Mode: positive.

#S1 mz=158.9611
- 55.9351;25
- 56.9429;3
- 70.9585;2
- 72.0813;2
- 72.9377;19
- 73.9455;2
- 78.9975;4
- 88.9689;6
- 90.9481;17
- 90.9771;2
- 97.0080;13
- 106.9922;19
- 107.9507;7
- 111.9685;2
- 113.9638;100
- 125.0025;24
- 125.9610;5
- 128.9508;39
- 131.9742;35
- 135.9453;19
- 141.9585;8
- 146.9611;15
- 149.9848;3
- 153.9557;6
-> Likely inorganic or metal-containing ion. Elutes at 0.8 min.

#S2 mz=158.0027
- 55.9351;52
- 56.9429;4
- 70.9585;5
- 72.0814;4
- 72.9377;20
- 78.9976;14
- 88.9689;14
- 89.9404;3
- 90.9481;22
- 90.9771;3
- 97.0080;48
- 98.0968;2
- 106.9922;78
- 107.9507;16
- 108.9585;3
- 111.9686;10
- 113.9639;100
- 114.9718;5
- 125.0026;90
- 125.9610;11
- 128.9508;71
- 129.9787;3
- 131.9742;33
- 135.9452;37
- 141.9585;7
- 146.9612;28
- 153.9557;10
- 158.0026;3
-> Likely inorganic or metal-containing ion. This scan alone may not settle the call. Elutes at 0.8 min.

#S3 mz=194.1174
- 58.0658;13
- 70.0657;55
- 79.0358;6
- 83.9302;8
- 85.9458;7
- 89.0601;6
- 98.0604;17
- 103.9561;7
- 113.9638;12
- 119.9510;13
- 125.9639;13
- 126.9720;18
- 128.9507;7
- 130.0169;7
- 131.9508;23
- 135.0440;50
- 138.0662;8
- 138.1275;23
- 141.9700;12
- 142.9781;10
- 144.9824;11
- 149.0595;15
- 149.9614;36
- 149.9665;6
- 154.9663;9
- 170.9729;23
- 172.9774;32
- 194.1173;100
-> Composition C11H16NO2+; not identified further. This scan alone may not settle the call. Elutes at 0.8 min.

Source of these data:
Species: Homo sapiens
Acquired on: Q Exactive
Study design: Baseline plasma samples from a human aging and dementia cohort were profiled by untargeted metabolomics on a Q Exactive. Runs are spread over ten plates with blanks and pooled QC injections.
Run details: material: blood plasma
Data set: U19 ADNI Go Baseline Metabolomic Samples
